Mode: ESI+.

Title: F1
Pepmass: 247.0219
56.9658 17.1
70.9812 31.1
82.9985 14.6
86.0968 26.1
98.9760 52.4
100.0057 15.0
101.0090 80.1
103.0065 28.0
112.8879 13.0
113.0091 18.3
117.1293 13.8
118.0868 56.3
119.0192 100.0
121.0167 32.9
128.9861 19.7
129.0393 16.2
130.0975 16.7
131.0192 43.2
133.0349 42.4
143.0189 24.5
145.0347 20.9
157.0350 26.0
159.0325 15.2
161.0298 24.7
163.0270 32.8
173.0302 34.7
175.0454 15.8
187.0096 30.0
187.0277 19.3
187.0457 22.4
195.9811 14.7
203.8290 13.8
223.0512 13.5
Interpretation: No formula scored well. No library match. CE 27.5.

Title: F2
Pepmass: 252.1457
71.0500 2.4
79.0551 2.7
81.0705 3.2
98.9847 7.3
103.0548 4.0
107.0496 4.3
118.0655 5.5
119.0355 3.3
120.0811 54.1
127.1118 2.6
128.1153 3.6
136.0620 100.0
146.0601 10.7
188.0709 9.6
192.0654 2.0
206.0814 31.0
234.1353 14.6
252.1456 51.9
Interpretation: Tentative composition C11H18N5O2+. Estimated probability 0.57. CE 27.5.
Peaks: 103.0548: C8H7+; 107.0496: C7H7O+; 118.0655: C8H8N+; 120.0811: C8H10N+; 136.0620: C5H6N5+; 146.0601: C9H8NO+; 206.0814: C9H10N4O2+•; 234.1353: C11H16N5O+ loss of H2O; 252.1456: C11H18N5O2+ (precursor)

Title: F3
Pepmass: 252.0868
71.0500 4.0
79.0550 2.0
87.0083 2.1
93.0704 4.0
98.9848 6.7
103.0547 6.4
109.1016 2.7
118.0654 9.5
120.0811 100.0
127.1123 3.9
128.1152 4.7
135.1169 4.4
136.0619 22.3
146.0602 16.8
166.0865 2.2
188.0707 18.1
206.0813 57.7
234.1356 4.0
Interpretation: [M+H]+ of C12H13NO5, probably n-carboxyacetyl-d-phenylalanine, O=C(O)CC(=O)NC(Cc1ccccc1)C(=O)O. Likely class: Carboxylic acids and derivatives. Estimated probability 0.73. CE 27.5.
Structure candidates for C12H13NO5 [M+H]+, most likely first: n-carboxyacetyl-d-phenylalanine, O=C(O)CC(=O)NC(Cc1ccccc1)C(=O)O, p=73%; not listed, p=27%
Peaks: 71.0500: C4H7O+; 93.0704: C7H9+; 103.0547: C8H7+; 118.0654: C8H8N+; 120.0811: C8H10N+ phenylalanine immonium; 146.0602: C9H8NO+; 188.0707: C11H10NO2+ loss of CH2O2 + H2O; 206.0813: C11H12NO3+ loss of CH2O2

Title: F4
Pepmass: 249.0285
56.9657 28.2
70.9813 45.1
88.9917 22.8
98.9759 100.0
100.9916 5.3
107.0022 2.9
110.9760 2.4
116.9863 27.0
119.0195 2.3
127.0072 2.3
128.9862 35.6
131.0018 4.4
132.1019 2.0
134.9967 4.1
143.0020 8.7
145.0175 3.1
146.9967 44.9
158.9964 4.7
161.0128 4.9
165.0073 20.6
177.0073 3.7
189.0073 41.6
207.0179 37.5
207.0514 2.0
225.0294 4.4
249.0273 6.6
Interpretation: Reads as calcium adduct ion (CaC7H13O7+). Estimated probability 0.91. CE 27.5.

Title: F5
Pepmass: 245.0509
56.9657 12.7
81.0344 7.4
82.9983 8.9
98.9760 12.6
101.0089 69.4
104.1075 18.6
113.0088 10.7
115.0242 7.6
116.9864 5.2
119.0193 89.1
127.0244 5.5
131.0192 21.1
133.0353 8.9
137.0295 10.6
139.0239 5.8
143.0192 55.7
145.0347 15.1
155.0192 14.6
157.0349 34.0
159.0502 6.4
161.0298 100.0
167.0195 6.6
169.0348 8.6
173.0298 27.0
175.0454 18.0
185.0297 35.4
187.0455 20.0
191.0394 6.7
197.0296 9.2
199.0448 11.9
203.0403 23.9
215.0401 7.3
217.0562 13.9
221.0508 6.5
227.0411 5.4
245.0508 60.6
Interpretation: Neutral losses: CO to 217.0562, C2H2O to 203.0403, CH2O2 to 199.0448, C2H4O2 to 185.0297. No formula scored well. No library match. CE 27.5.

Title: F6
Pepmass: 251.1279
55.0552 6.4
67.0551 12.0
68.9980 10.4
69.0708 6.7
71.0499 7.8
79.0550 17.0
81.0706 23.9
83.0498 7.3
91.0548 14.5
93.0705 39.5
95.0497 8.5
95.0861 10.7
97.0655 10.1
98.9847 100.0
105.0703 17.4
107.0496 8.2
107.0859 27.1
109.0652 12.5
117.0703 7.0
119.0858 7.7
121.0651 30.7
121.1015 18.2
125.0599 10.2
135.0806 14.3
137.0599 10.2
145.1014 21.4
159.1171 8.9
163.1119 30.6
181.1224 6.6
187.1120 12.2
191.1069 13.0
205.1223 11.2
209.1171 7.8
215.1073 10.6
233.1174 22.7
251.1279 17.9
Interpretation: The ion is C14H19O4+. Estimated probability 1.00. CE 27.5.
Peaks: 55.0552: C4H7+; 67.0551: C5H7+; 68.9980: C3HO2+; 69.0708: C5H9+; 71.0499: C4H7O+; 79.0550: C6H7+; 81.0706: C6H9+; 83.0498: C5H7O+; 91.0548: C7H7+; 93.0705: C7H9+; 95.0497: C6H7O+; 95.0861: C7H11+; 97.0655: C6H9O+; 105.0703: C8H9+; 107.0496: C7H7O+; 107.0859: C8H11+; 109.0652: C7H9O+; 117.0703: C9H9+; 119.0858: C9H11+; 121.0651: C8H9O+; 121.1015: C9H13+; 125.0599: C7H9O2+; 135.0806: C9H11O+; 137.0599: C8H9O2+; 145.1014: C11H13+; 159.1171: C12H15+ loss of C2H4O4; 163.1119: C11H15O+ loss of C3H4O3; 181.1224: C11H17O2+ loss of C3H2O2; 187.1120: C13H15O+ loss of CH2O2 + H2O; 191.1069: C12H15O2+ loss of C2H4O2; 205.1223: C13H17O2+ loss of CH2O2; 209.1171: C12H17O3+ loss of C2H2O; 215.1073: C14H15O2+ loss of 2 H2O; 233.1174: C14H17O3+ loss of H2O; 251.1279: C14H19O4+ (precursor)

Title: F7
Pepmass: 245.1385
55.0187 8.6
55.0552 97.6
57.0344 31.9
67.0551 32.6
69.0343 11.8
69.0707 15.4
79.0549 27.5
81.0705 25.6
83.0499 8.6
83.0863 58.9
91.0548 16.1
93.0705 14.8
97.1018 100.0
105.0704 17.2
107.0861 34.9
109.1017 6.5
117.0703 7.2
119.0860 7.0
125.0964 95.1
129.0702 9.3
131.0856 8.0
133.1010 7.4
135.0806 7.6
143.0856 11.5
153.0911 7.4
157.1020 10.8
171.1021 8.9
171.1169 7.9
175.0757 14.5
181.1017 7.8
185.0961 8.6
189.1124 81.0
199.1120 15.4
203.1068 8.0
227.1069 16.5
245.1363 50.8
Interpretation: Neutral losses: C6H10O5 to 83.0863. By mass alone: 171.1021 C9H15O3+, 157.1020 C12H13+, 125.0964 C8H13O+, 109.1017 C8H13+, 107.0861 C8H11+, 97.1018 C7H13+, 93.0705 C7H9+, 83.0863 C6H11+, 81.0705 C6H9+, 79.0549 C6H7+. No formula scored well. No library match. CE 27.5.

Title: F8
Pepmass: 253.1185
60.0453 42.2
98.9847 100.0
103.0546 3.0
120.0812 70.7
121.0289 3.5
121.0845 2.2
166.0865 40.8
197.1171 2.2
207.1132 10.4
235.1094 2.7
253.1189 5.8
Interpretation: The ion is C12H17N2O4+. Likely class: Carboxylic acids and derivatives. Estimated probability 1.00. CE 27.5.
Peaks: 60.0453: C2H6NO+; 120.0812: C8H10N+; 166.0865: C9H12NO2+ loss of C3H5NO2; 207.1132: C11H15N2O2+ loss of CH2O2; 253.1189: C12H17N2O4+ (precursor)

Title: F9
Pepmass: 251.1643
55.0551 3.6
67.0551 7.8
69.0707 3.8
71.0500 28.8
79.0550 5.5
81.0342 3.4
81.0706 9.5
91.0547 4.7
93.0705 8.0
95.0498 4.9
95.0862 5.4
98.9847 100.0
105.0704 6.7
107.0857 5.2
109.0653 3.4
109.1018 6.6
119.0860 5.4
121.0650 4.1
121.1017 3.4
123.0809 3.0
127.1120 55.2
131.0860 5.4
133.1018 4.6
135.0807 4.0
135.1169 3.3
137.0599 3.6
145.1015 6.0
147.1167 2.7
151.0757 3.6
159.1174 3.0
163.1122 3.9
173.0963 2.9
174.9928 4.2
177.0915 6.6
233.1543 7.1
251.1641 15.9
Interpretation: The ion is C15H23O3+. Some main peaks are unassigned, so the spectrum may be mixed. CE 27.5.

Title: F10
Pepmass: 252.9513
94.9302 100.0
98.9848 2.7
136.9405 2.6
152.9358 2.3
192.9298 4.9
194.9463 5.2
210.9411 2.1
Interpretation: Reads as inorganic or metal-containing ion. Estimated probability 0.80. CE 27.5.

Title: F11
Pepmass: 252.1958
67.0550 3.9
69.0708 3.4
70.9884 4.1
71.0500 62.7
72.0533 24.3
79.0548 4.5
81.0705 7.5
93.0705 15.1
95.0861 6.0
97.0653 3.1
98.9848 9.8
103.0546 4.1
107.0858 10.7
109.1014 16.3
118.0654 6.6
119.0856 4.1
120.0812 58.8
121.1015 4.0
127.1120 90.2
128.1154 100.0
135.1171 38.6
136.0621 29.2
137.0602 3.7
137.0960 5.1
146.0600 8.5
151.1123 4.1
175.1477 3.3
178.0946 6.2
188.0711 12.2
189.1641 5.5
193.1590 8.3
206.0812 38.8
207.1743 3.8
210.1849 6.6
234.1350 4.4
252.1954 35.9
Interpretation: Tentative composition C15H26NO2+. Estimated probability 0.64. CE 27.5.
Peaks: 71.0500: C4H7O+; 79.0548: C6H7+; 81.0705: C6H9+; 93.0705: C7H9+; 95.0861: C7H11+; 103.0546: C8H7+; 107.0858: C8H11+; 109.1014: C8H13+; 118.0654: C8H8N+; 119.0856: C9H11+; 120.0812: C8H10N+; 121.1015: C9H13+; 127.1120: C8H15O+; 135.1171: C10H15+; 137.0960: C9H13O+; 151.1123: C10H15O+; 189.1641: C14H21+ loss of CH5NO2; 193.1590: C13H21O+ loss of C2H5NO; 210.1849: C13H24NO+ loss of C2H2O; 252.1954: C15H26NO2+ (precursor)

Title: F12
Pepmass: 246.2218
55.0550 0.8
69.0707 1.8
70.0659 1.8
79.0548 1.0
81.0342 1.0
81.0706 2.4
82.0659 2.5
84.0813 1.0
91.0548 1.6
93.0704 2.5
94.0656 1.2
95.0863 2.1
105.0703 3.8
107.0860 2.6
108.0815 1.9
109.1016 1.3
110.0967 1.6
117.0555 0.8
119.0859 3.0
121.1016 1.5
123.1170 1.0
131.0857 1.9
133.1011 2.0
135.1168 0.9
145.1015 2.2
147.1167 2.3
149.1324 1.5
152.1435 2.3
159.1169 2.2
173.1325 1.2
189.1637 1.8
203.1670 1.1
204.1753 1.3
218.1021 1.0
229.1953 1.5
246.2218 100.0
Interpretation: Ion C17H28N+, likely [M+H]+ of C17H27N; structure open. Estimated probability 0.74. CE 27.5.
Peaks: 55.0550: C4H7+; 69.0707: C5H9+; 70.0659: C4H8N+; 79.0548: C6H7+; 81.0706: C6H9+; 82.0659: C5H8N+; 84.0813: C5H10N+; 91.0548: C7H7+; 93.0704: C7H9+; 94.0656: C6H8N+; 95.0863: C7H11+; 105.0703: C8H9+; 107.0860: C8H11+; 108.0815: C7H10N+; 109.1016: C8H13+; 110.0967: C7H12N+; 119.0859: C9H11+; 121.1016: C9H13+; 123.1170: C9H15+; 131.0857: C10H11+; 133.1011: C10H13+; 135.1168: C10H15+; 145.1015: C11H13+; 147.1167: C11H15+ loss of C6H13N; 149.1324: C11H17+ loss of C6H11N; 152.1435: C10H18N+ loss of C7H10; 159.1169: C12H15+ loss of C5H13N; 173.1325: C13H17+ loss of C4H11N; 189.1637: C14H21+ loss of C3H7N; 203.1670: C14H21N+•; 204.1753: C14H22N+ loss of C3H6; 229.1953: C17H25+ loss of NH3; 246.2218: C17H28N+ (precursor)

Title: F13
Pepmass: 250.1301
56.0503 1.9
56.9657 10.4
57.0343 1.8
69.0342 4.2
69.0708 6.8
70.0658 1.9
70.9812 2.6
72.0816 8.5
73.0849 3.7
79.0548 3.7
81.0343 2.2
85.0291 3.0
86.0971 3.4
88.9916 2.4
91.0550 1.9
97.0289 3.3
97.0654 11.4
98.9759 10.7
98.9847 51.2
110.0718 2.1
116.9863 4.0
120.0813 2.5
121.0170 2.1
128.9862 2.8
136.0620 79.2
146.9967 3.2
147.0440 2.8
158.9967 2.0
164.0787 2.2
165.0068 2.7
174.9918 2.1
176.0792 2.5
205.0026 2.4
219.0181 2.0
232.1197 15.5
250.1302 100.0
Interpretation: Tentative composition C11H16N5O2+. Estimated probability 0.61. CE 27.5.
Structure candidates for C11H15N5O2 [M+H]+, most likely first: Nc1ncnc2c1ncn2C1CC(CO)C1CO, p=14%; 4-(6-aminopurin-9-yl)-2-(hydroxymethyl)cyclopentan-1-ol, Nc1ncnc2c1ncn2C1CC(O)C(CO)C1, p=8%; 2-(6-aminopurin-9-yl)-5-(hydroxymethyl)cyclopentan-1-ol, Nc1ncnc2c1ncn2C1CCC(CO)C1O, p=3%; not listed, p=75%
Peaks: 69.0342: C4H5O+; 69.0708: C5H9+; 72.0816: C4H10N+; 79.0548: C6H7+; 86.0971: C5H12N+; 97.0289: C5H5O2+; 97.0654: C6H9O+; 136.0620: C5H6N5+; 232.1197: C11H14N5O+ loss of H2O; 250.1302: C11H16N5O2+ (precursor)

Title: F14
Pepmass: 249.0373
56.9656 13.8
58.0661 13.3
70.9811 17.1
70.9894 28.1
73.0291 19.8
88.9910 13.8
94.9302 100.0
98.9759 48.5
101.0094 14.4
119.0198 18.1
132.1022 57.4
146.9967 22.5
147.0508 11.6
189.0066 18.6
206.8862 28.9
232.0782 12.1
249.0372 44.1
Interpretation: By mass alone: 73.0291 C3H5O2+. No formula scored well. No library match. CE 27.5.

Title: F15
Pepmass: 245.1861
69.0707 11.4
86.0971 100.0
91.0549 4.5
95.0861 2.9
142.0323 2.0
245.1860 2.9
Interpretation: Tentatively H-Leu-Ile-OH, CCC(C)C(NC(=O)C(N)CC(C)C)C(=O)O or a related isomer (C12H24N2O3, [M+H]+). Likely class: Carboxylic acids and derivatives. Estimated probability 0.52. CE 27.5.
Structure candidates for C12H24N2O3 [M+H]+, most likely first: Isoleucylisoleucine, CCC(C)C(N)C(=O)NC(C(=O)O)C(C)CC, p=6%; Leucylleucine, CC(C)CC(N)C(=O)NC(CC(C)C)C(=O)O, p=5%; H-Leu-Ile-OH, CCC(C)C(NC(=O)C(N)CC(C)C)C(=O)O, p=5%; H-Ile-Leu-OH, CCC(C)C(N)C(=O)NC(CC(C)C)C(=O)O, p=4%; not listed, p=80%
Peaks: 69.0707: C5H9+; 86.0971: C5H12N+; 91.0549: C7H7+; 245.1860: C12H25N2O3+ (precursor)

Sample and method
Source given for the study: Helianthus annuus
MS platform: Q Exactive
Project: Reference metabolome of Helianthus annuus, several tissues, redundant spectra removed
